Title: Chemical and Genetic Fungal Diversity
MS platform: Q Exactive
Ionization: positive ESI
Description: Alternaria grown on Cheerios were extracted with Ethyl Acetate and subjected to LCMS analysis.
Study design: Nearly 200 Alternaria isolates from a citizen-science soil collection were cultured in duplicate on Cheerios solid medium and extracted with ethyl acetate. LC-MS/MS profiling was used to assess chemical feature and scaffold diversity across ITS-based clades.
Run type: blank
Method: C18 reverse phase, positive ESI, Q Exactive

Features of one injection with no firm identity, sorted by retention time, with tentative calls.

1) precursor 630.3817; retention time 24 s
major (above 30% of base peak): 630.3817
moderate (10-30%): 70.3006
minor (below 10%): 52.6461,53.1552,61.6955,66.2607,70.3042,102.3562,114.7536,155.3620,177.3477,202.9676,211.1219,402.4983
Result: Composition C31H53N5NaO7+; not identified further. This ion alone may not settle the call.

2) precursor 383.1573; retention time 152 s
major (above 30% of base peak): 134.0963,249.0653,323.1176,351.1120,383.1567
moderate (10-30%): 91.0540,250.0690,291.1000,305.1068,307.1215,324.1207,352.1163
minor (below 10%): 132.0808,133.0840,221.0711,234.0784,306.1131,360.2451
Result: Small ions: 134.0963 C9H12N+, 132.0808 C9H10N+, 91.0540 C7H7+. Often a marker: 91.0540 (benzyl or tropylium); isomers are possible.

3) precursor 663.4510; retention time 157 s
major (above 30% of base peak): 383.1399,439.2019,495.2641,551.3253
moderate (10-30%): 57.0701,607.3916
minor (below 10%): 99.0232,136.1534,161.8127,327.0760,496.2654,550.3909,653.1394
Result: Fragment formulas: 607.3916 C38H56O4P+, 495.2641 C30H40O4P+, 439.2019 C26H32O4P+, 383.1399 C22H24O4P+, 57.0701 C4H9+. Likely Tris(2,4-di-tert-butylphenyl)phosphate, CC(C)(C)c1ccc(OP(=O)(Oc2ccc(C(C)(C)C)cc2C(C)(C)C)Oc2ccc(C(C)(C)C)cc2C(C)(C)C)c(C(C)(C)C)c1 or a close isomer (C42H63O4P, [M+H]+). Likely class: Organic phosphoric acids and derivatives. (p = 0.77).
Structure candidates for C42H63O4P [M+H]+, most likely first: Tris(2,4-di-tert-butylphenyl)phosphate, CC(C)(C)c1ccc(OP(=O)(Oc2ccc(C(C)(C)C)cc2C(C)(C)C)Oc2ccc(C(C)(C)C)cc2C(C)(C)C)c(C(C)(C)C)c1: 30%; tris(3,5-ditert-butylphenyl) phosphate, CC(C)(C)c1cc(OP(=O)(Oc2cc(C(C)(C)C)cc(C(C)(C)C)c2)Oc2cc(C(C)(C)C)cc(C(C)(C)C)c2)cc(C(C)(C)C)c1: 5%; tris[2-(2,4,4-trimethylpentan-2-yl)phenyl] phosphate, CC(C)(C)CC(C)(C)c1ccccc1OP(=O)(Oc1ccccc1C(C)(C)CC(C)(C)C)Oc1ccccc1C(C)(C)CC(C)(C)C: 5%; something else: 60%

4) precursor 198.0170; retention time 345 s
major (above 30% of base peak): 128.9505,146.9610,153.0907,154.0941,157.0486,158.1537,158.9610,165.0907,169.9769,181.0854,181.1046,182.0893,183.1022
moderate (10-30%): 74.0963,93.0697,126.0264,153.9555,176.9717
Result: Unknown.

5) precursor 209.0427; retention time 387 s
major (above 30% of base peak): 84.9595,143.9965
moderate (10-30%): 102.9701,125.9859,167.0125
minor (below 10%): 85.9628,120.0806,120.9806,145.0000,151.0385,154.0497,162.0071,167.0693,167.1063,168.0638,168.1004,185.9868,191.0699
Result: Reads as inorganic or metal-containing ion. (p = 0.80)

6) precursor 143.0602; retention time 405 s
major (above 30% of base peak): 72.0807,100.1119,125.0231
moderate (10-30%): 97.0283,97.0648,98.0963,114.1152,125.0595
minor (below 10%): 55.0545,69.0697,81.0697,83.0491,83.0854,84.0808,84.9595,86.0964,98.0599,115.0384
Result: Small ions: 81.0697 C6H9+.

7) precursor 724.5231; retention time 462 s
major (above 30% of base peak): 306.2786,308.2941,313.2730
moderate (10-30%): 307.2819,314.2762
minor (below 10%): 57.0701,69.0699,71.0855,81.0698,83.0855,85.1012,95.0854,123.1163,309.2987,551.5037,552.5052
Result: Small ions: 95.0854 C7H11+, 71.0855 C5H11+, 57.0701 C4H9+.

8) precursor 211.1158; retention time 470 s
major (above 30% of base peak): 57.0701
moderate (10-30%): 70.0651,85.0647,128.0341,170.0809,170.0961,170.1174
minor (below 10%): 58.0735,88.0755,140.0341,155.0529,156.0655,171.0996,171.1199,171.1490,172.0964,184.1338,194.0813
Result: Small ions: 85.0647 C5H9O+, 70.0651 C4H8N+, 57.0701 C4H9+. Often a marker: 70.0651 (proline immonium); isomers are possible.

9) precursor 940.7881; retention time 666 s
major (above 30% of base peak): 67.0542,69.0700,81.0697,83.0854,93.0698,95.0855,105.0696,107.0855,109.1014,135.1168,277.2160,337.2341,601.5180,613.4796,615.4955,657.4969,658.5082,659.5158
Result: Small ions: 95.0855 C7H11+, 81.0697 C6H9+, 67.0542 C5H7+.
